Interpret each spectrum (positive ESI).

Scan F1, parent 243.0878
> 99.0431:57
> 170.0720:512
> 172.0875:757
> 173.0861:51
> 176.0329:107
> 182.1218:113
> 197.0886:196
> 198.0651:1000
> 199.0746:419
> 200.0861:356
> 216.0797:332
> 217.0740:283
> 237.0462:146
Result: Formula candidates: C12H11N4O2+ (score 0.57, explains 55%). Top candidate: [M+H]+ of C12H10N4O2. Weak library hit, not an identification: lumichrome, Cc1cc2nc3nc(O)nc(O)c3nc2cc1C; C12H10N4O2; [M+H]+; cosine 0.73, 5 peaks. tR 3.4 min.

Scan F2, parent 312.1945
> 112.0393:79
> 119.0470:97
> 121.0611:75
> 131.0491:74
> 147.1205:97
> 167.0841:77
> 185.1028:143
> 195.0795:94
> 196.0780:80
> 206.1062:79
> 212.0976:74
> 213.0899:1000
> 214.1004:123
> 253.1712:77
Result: Best ion formula, uncertain: C20H26NO2+. tR 3.8 min.

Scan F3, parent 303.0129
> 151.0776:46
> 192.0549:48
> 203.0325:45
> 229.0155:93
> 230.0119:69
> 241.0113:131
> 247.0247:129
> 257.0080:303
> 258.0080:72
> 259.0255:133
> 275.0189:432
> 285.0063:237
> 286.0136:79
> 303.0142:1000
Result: Neutral losses: CO to 275.0189, CH2O2 to 257.0080. [M+H]+ of C14H6O8; best candidate, uncertain: Ellagic acid, O=c1oc2c(O)c(O)cc3c(=O)oc4c(O)c(O)cc1c4c23. This scan alone may not settle the call. tR 3.1 min.
Candidates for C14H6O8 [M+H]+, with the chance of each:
- Ellagic acid, O=c1oc2c(O)c(O)cc3c(=O)oc4c(O)c(O)cc1c4c23: 0.51
- none of these: 0.49

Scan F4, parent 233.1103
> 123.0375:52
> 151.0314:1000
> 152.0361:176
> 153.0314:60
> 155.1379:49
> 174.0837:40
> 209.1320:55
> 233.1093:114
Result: Likely N-Cyclohexyl-1,3-benzothiazol-2-amine, c1ccc2sc(NC3CCCCC3)nc2c1 (C13H16N2S, [M+H]+). This scan alone may not settle the call. tR 4.2 min.
Candidates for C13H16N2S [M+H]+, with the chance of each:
- N-Cyclohexyl-1,3-benzothiazol-2-amine, c1ccc2sc(NC3CCCCC3)nc2c1: 0.72
- none of these: 0.28

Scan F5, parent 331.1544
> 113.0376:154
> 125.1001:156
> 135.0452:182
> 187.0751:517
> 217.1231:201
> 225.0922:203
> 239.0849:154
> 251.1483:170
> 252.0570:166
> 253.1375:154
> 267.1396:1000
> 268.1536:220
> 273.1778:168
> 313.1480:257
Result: Neutral losses: CH2O2 + H2O to 267.1396. Likely formula C19H22O5 ([M+H]+, ion C19H23O5+). tR 3.6 min.

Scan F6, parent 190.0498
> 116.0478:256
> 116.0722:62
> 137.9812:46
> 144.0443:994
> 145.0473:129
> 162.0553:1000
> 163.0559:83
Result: Neutral losses: CO to 162.0553, CH2O2 to 144.0443. Likely Kynurenic acid, O=C(O)c1cc(=O)c2ccccc2[nH]1 (C10H7NO3, [M+H]+). Likely class: Quinolines and derivatives. tR 1.3 min.
Candidates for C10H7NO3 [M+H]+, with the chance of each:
- Kynurenic acid, O=C(O)c1cc(=O)c2ccccc2[nH]1: 0.77
- 8-hydroxy-2-quinolinecarboxylic acid, O=C(O)c1ccc2cccc(O)c2n1: 0.05
- none of these: 0.18

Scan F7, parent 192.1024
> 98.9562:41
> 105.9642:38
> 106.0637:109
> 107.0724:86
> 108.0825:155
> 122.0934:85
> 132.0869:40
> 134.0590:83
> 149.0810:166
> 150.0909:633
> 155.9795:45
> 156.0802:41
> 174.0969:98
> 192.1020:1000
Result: Ion formula C11H14NO2+; adduct and structure open. This scan alone may not settle the call. tR 2.4 min.

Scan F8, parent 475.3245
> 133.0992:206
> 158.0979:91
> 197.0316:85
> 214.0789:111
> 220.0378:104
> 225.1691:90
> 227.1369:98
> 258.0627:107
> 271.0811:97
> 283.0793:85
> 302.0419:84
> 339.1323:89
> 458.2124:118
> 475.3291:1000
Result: Ion formula C24H44N4NaO4+; adduct and structure open. Another ion of the same compound would help confirm this. tR 3.2 min.

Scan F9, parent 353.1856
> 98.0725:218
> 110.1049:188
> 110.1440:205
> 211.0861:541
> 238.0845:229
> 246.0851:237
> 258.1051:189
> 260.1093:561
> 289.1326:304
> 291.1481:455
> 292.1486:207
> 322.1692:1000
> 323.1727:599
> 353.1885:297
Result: Likely Gelsevirine, C=CC12CN(C)C3C4COC(CC41)C1(C(=O)N(OC)c4ccccc41)C32 (C21H24N2O3, [M+H]+). tR 3.1 min.

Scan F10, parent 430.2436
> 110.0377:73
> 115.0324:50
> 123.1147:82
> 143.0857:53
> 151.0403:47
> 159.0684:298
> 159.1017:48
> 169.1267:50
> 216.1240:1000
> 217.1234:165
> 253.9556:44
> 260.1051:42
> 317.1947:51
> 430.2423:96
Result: Best ion formula, uncertain: C21H36NO8+. This scan alone may not settle the call. tR 3.3 min.

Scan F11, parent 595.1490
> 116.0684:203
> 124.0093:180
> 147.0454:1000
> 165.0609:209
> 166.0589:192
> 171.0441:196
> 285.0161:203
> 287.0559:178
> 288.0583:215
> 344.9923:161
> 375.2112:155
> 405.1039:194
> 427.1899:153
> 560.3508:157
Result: Ion formula C30H27O13+; adduct and structure open. This scan alone may not settle the call. tR 3.9 min.

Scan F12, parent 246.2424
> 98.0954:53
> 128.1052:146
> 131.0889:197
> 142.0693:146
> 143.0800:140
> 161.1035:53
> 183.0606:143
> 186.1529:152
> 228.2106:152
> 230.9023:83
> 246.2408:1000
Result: Best ion formula, uncertain: C14H32NO2+. tR 4.3 min.

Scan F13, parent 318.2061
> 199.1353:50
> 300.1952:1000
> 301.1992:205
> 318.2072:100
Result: Neutral losses: H2O to 300.1952. Best ion formula, uncertain: C19H28NO3+. This scan alone may not settle the call. tR 3.4 min.

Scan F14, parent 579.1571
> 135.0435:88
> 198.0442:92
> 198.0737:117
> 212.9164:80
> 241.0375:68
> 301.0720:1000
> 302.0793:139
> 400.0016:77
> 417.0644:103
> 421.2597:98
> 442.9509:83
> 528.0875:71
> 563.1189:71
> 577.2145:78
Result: Best ion formula, uncertain: C36H30NaO2P2+. This scan alone may not settle the call. Much of the strong signal is not assigned to this ion. tR 2.6 min.

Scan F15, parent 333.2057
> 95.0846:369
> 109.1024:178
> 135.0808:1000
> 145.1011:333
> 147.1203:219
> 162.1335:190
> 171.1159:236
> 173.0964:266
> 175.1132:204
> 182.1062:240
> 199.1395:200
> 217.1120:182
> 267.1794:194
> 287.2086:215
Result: Likely formula C20H28O4 ([M+H]+, ion C20H29O4+). Much of the strong signal is not assigned to this ion. tR 4.3 min.

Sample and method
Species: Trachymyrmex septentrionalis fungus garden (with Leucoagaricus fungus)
Mass spectrometer: maXis
Study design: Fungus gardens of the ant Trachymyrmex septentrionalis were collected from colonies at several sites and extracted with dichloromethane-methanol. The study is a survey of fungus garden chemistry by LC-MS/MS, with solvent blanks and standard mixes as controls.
Run details: extract: dichloromethane-methanol 2:1; material: fungus garden; health: healthy; setting: North Carolina (colony collection site); latitude and longitude as deposited: 34.58 N, 78.45 W; method: UPLC C18 reversed phase, maXis Q-TOF, ESI positive
Data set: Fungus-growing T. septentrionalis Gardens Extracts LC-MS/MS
Keywords: Trachymyrmex septentrionalis
Accession: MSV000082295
